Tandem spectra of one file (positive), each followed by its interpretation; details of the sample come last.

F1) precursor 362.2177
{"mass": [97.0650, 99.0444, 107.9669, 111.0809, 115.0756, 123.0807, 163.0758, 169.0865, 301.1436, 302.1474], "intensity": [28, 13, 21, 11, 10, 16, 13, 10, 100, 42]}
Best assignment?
Ion formula C17H32NO7+; adduct and structure open. A better scan would help confirm this. Some main peaks are unassigned, so the spectrum may be mixed. It comes off at 277 s.

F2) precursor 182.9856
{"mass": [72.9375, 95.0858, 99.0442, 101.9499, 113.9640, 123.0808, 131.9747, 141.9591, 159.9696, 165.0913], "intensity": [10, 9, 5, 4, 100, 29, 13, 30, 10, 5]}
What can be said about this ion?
Likely inorganic or metal-containing ion. It comes off at 279 s.

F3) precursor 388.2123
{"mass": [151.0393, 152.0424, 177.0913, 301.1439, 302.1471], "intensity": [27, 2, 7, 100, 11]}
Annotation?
Best ion formula, uncertain: C22H30NO5+. It comes off at 282 s.
Annotated peaks: 301.1439 C18H21O4+ loss of C4H9NO | 177.0913 C11H13O2+ | 151.0393 C8H7O3+

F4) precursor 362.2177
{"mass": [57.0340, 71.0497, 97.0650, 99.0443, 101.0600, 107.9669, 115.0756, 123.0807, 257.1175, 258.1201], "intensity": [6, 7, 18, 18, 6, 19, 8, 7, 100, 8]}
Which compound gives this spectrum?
Best ion formula, uncertain: C17H32NO7+. Some main peaks are unassigned, so the spectrum may be mixed. It comes off at 283 s.

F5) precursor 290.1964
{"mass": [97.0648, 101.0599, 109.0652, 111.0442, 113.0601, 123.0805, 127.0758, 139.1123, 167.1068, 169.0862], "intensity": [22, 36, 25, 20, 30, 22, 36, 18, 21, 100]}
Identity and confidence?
Likely formula C14H24O5 ([M+NH4]+, ion C14H28NO5+). It comes off at 283 s.
Annotated peaks: 139.1123 C9H15O+ | 127.0758 C7H11O2+ | 113.0601 C6H9O2+ | 111.0442 C6H7O2+ | 109.0652 C7H9O+ | 101.0599 C5H9O2+ | 97.0648 C6H9O+

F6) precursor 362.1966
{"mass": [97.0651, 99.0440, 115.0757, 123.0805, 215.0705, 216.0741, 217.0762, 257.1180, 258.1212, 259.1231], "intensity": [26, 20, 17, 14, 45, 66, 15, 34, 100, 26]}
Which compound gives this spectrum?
Ion formula C20H28NO5+; adduct and structure open. A better scan would help confirm this. Some main peaks are unassigned, so the spectrum may be mixed. It comes off at 287 s.

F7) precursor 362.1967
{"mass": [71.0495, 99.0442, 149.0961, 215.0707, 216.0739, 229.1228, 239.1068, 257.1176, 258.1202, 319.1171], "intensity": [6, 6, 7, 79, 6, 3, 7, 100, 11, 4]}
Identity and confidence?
Likely formula C20H24O5 ([M+NH4]+, ion C20H28NO5+). It comes off at 287 s.
Annotated peaks: 257.1176 C16H17O3+ | 215.0707 C13H11O3+ | 149.0961 C10H13O+ | 99.0442 C5H7O2+ | 71.0495 C4H7O+
Ranked candidates for C20H24O5 [M+NH4]+: 10% CC(C)=CCC(OC(=O)C(C)C)c1coc(-c2cc(O)ccc2O)c1 | 90% none of these

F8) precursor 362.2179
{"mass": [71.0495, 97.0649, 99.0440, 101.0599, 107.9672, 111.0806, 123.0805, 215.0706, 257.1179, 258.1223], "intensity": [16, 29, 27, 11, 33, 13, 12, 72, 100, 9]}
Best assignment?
Ion formula C17H32NO7+; adduct and structure open. A better scan would help confirm this. Some main peaks are unassigned, so the spectrum may be mixed. It comes off at 289 s.

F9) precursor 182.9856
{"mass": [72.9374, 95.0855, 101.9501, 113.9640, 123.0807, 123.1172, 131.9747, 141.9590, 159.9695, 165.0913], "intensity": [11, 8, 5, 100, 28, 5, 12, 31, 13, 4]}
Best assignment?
Likely inorganic or metal-containing ion. It comes off at 292 s.

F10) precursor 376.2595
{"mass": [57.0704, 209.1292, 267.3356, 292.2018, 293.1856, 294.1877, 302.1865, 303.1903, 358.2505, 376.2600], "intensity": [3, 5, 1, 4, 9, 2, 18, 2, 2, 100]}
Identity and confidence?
[M+H]+ of C21H33N3O3, probably CC(C)(C)C(=O)Nc1cc(NC(=O)C(C)(C)C)cc(NC(=O)C(C)(C)C)c1. Class: Benzene and substituted derivatives. It comes off at 293 s.
Annotated peaks: 376.2600 C21H34N3O3+ precursor | 358.2505 C21H32N3O2+ loss of H2O | 302.1865 C17H24N3O2+ loss of C4H10O | 293.1856 C16H25N2O3+ loss of C5H9N | 292.2018 C16H26N3O2+ (piece *Nc1cc(NC(=O)C(C)(C)C)cc(NC(=O)C(C)(C)C)c1) | 209.1292 C11H17N2O2+ | 57.0704 C4H9+ (piece *C(C)(C)C)
Ranked candidates for C21H33N3O3 [M+H]+: 76% CC(C)(C)C(=O)Nc1cc(NC(=O)C(C)(C)C)cc(NC(=O)C(C)(C)C)c1 | 24% none of these

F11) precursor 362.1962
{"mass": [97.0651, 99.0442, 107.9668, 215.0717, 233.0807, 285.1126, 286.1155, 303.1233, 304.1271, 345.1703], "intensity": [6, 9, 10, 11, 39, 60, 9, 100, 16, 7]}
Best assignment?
Best ion formula, uncertain: C20H28NO5+. It comes off at 294 s.
Annotated peaks: 345.1703 C20H25O5+ loss of NH3 | 303.1233 C17H19O5+ loss of C3H9N | 285.1126 C17H17O4+ loss of C3H11NO | 233.0807 C13H13O4+ | 215.0717 C13H11O3+ | 99.0442 C5H7O2+ | 97.0651 C6H9O+

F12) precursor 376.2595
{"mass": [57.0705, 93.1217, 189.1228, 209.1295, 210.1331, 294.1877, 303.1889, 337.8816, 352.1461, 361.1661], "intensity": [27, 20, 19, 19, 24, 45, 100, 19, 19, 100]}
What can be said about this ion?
Ion formula C21H34N3O3+; adduct and structure open. A better scan would help confirm this. Some main peaks are unassigned, so the spectrum may be mixed. It comes off at 294 s.

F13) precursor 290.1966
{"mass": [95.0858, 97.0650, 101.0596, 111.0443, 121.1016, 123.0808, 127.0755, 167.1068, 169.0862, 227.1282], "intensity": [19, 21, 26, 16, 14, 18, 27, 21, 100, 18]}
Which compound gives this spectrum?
Likely formula C14H24O5 ([M+NH4]+, ion C14H28NO5+). It comes off at 295 s.
Annotated peaks: 227.1282 C12H19O4+ loss of C2H9NO | 127.0755 C7H11O2+ | 121.1016 C9H13+ | 111.0443 C6H7O2+ | 101.0596 C5H9O2+ | 97.0650 C6H9O+ | 95.0858 C7H11+

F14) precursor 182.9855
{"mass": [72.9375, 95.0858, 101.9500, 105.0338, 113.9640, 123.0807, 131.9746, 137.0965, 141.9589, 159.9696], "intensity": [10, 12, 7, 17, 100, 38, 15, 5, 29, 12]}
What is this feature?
Probably not a sample metabolite as such: iron adduct ion, FeC5H7N2O2+. It comes off at 298 s.

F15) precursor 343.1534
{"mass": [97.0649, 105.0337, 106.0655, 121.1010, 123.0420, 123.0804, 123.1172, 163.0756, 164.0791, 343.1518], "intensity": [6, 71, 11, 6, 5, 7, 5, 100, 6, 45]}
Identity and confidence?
[M+H]+ of C20H22O5; best candidate, uncertain: Di(propylene glycol) dibenzoate, CC(COCC(C)OC(=O)c1ccccc1)OC(=O)c1ccccc1. Class: Benzene and substituted derivatives. It comes off at 301 s.
Annotated peaks: 343.1518 C20H23O5+ precursor | 163.0756 C10H11O2+ | 123.1172 C9H15+ | 121.1010 C9H13+ | 105.0337 C7H5O+ | 97.0649 C6H9O+
Ranked candidates for C20H22O5 [M+H]+: 59% Di(propylene glycol) dibenzoate, CC(COCC(C)OC(=O)c1ccccc1)OC(=O)c1ccccc1 | 11% 2-(2-benzoyloxypropoxy)propyl benzoate, CC(COC(=O)c1ccccc1)OCC(C)OC(=O)c1ccccc1 | 10% 3-(3-benzoyloxypropoxy)propyl benzoate, O=C(OCCCOCCCOC(=O)c1ccccc1)c1ccccc1 | 9% 2-(1-benzoyloxypropan-2-yloxy)propyl benzoate, CC(COC(=O)c1ccccc1)OC(C)COC(=O)c1ccccc1 | 11% none of these

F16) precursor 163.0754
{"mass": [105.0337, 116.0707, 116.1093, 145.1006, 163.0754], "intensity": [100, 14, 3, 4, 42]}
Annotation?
Likely formula C10H10O2 ([M+H]+, ion C10H11O2+). It comes off at 303 s.
Annotated peaks: 163.0754 C10H11O2+ precursor | 105.0337 C7H5O+ loss of C3H6O
Ranked candidates for C10H10O2 [M+H]+: 13% Allyl benzoate, C=CCOC(=O)c1ccccc1 | 10% Benzoylacetone, CC(=O)CC(=O)c1ccccc1 | 3% 1-(7-methoxycyclohepta-1,3,4,6-tetraen-1-yl)ethanone, COC1=CC=C=CC=C1C(C)=O | 74% none of these

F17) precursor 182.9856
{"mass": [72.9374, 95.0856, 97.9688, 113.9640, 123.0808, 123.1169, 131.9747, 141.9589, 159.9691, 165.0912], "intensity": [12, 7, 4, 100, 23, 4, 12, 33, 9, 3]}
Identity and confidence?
Likely inorganic or metal-containing ion. It comes off at 304 s.

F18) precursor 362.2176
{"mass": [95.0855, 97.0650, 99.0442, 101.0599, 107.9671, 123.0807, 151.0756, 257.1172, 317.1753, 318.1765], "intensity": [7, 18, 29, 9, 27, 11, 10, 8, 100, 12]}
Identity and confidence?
Best ion formula, uncertain: C17H32NO7+. A better scan would help confirm this. Some main peaks are unassigned, so the spectrum may be mixed. It comes off at 304 s.

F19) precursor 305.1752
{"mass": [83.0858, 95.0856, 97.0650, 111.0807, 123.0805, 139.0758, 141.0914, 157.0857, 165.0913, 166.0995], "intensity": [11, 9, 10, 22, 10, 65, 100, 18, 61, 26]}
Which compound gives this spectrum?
Likely formula C18H24O4 ([M+H]+, ion C18H25O4+). It comes off at 307 s.
Annotated peaks: 166.0995 C10H14O2+• | 165.0913 C10H13O2+ | 157.0857 C8H13O3+ | 141.0914 C8H13O2+ | 139.0758 C8H11O2+ | 111.0807 C7H11O+ | 97.0650 C6H9O+ | 95.0856 C7H11+ | 83.0858 C6H11+

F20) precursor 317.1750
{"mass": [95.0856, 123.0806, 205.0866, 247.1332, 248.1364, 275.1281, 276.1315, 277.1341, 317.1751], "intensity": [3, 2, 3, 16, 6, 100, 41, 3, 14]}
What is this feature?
Likely formula C19H24O4 ([M+H]+, ion C19H25O4+). It comes off at 311 s.
Annotated peaks: 317.1751 C19H25O4+ precursor | 275.1281 C16H19O4+ loss of C3H6 | 247.1332 C15H19O3+ loss of C4H6O

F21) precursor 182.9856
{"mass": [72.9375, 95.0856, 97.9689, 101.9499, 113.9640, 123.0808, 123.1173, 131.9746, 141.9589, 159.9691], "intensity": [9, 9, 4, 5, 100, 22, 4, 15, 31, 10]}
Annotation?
Likely inorganic or metal-containing ion. It comes off at 311 s.

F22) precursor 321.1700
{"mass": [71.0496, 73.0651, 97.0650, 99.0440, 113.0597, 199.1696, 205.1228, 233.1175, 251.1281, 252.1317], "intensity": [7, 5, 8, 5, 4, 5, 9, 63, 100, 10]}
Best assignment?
Likely formula C18H24O5 ([M+H]+, ion C18H25O5+). It comes off at 314 s.
Annotated peaks: 251.1281 C14H19O4+ loss of C4H6O | 233.1175 C14H17O3+ loss of C4H8O2 | 205.1228 C13H17O2+ | 113.0597 C6H9O2+ | 99.0440 C5H7O2+ | 97.0650 C6H9O+ | 73.0651 C4H9O+ | 71.0496 C4H7O+

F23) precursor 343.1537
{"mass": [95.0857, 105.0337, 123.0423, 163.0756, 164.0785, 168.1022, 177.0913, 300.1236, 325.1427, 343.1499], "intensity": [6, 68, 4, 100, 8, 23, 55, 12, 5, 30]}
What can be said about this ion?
Likely formula C20H22O5 ([M+H]+, ion C20H23O5+). It comes off at 314 s.
Annotated peaks: 325.1427 C20H21O4+ loss of H2O | 177.0913 C11H13O2+ | 163.0756 C10H11O2+ | 105.0337 C7H5O+ | 95.0857 C7H11+
Ranked candidates for C20H22O5 [M+H]+: 30% Di(propylene glycol) dibenzoate, CC(COCC(C)OC(=O)c1ccccc1)OC(=O)c1ccccc1 | 16% 2-(2-benzoyloxypropoxy)propyl benzoate, CC(COC(=O)c1ccccc1)OCC(C)OC(=O)c1ccccc1 | 12% 3-(3-benzoyloxypropoxy)propyl benzoate, O=C(OCCCOCCCOC(=O)c1ccccc1)c1ccccc1 | 8% 2-(1-benzoyloxypropan-2-yloxy)propyl benzoate, CC(COC(=O)c1ccccc1)OC(C)COC(=O)c1ccccc1 | 34% none of these

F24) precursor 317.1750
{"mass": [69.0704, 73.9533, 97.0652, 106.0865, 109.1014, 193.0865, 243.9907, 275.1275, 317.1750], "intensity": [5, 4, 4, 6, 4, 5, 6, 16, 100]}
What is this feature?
Ion formula C19H25O4+; adduct and structure open. A better scan would help confirm this. It comes off at 314 s.
Annotated peaks: 317.1750 C19H25O4+ precursor | 275.1275 C16H19O4+ loss of C3H6 | 193.0865 C11H13O3+ | 109.1014 C8H13+ | 97.0652 C6H9O+ | 69.0704 C5H9+
Ranked candidates for C19H24O4 [M+H]+: 8% CC1CCCC2(C)C1=C(O)C(=O)c1cc(C(C)C)c(O)c(O)c12 | 8% CC(C)c1cc2c(oc1=O)C1(C)CCC(=O)C(C)(C)C1CC2=O (in silico) | 84% none of these

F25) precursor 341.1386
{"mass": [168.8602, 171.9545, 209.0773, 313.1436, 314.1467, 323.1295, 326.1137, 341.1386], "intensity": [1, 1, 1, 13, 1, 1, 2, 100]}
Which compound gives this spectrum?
Best ion formula, uncertain: C20H21O5+. A better scan would help confirm this. It comes off at 315 s.
Annotated peaks: 341.1386 C20H21O5+ precursor | 323.1295 C20H19O4+ loss of H2O | 313.1436 C19H21O4+ loss of CO

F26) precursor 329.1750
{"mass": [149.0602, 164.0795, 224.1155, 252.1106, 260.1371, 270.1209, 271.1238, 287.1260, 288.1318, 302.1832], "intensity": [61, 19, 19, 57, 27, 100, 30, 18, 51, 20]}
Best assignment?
Best ion formula, uncertain: C20H25O4+. Some main peaks are unassigned, so the spectrum may be mixed. It comes off at 320 s.

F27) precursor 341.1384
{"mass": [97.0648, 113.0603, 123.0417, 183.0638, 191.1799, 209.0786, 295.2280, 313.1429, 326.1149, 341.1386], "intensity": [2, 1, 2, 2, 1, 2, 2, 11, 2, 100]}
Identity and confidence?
Best ion formula, uncertain: C20H21O5+. A better scan would help confirm this. It comes off at 321 s.
Annotated peaks: 341.1386 C20H21O5+ precursor | 326.1149 C19H18O5+• | 313.1429 C19H21O4+ loss of CO | 113.0603 C6H9O2+ | 97.0648 C6H9O+

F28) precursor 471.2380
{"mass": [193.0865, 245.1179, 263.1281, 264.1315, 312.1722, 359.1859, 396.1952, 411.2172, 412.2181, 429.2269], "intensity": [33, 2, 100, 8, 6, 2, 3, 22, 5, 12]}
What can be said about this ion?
Best ion formula, uncertain: C27H35O7+. It comes off at 322 s.
Annotated peaks: 429.2269 C25H33O6+ loss of C2H2O | 411.2172 C25H31O5+ loss of C2H4O2 | 263.1281 C15H19O4+ | 193.0865 C11H13O3+

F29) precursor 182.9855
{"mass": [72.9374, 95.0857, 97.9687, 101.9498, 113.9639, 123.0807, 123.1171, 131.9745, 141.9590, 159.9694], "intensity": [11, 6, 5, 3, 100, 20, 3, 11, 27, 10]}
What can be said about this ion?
Likely inorganic or metal-containing ion. It comes off at 323 s.

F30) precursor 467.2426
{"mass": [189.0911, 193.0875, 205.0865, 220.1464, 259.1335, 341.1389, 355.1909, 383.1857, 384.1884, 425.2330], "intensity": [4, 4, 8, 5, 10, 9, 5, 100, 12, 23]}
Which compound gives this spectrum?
Best ion formula, uncertain: C28H35O6+. It comes off at 327 s.
Annotated peaks: 425.2330 C26H33O5+ loss of C2H2O | 383.1857 C23H27O5+ loss of C5H8O | 355.1909 C22H27O4+ | 341.1389 C20H21O5+ | 259.1335 C16H19O3+ | 205.0865 C12H13O3+

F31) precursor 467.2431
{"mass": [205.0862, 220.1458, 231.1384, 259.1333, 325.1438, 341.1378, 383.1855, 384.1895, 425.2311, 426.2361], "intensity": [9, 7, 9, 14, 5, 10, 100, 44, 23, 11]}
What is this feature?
Best ion formula, uncertain: C28H35O6+. It comes off at 328 s.
Annotated peaks: 383.1855 C23H27O5+ loss of C5H8O | 341.1378 C20H21O5+ | 325.1438 C20H21O4+ | 259.1333 C16H19O3+ | 231.1384 C15H19O2+ | 205.0862 C12H13O3+

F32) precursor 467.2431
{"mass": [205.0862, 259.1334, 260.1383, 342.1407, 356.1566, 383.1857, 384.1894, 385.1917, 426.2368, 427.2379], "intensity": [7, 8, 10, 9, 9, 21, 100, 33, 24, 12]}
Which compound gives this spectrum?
Best ion formula, uncertain: C28H35O6+. A better scan would help confirm this. It comes off at 329 s.

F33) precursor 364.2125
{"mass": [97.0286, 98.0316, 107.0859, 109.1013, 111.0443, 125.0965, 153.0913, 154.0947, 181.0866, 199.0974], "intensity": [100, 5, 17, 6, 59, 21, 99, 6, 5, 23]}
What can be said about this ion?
Best ion formula, uncertain: C20H30NO5+. It comes off at 329 s.
Annotated peaks: 199.0974 C10H15O4+ | 181.0866 C10H13O3+ | 153.0913 C9H13O2+ | 125.0965 C8H13O+ | 111.0443 C6H7O2+ | 109.1013 C8H13+ | 107.0859 C8H11+ | 97.0286 C5H5O2+

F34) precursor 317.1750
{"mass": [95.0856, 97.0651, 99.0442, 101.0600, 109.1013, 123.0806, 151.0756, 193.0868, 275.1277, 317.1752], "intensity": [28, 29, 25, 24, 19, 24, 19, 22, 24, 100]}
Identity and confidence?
Likely formula C19H24O4 ([M+H]+, ion C19H25O4+). It comes off at 330 s.
Annotated peaks: 317.1752 C19H25O4+ precursor | 275.1277 C16H19O4+ loss of C3H6 | 193.0868 C11H13O3+ | 151.0756 C9H11O2+ | 109.1013 C8H13+ | 101.0600 C5H9O2+ | 99.0442 C5H7O2+ | 97.0651 C6H9O+ | 95.0856 C7H11+

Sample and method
Source: Homo sapiens
Mass spectrometer: Q Exactive
Study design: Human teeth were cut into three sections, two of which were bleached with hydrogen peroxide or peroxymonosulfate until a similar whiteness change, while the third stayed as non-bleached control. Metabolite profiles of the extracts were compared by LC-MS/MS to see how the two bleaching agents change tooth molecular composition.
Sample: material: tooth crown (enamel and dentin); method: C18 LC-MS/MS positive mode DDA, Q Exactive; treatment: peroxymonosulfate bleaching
Project: phase 3 300 human teeth samples
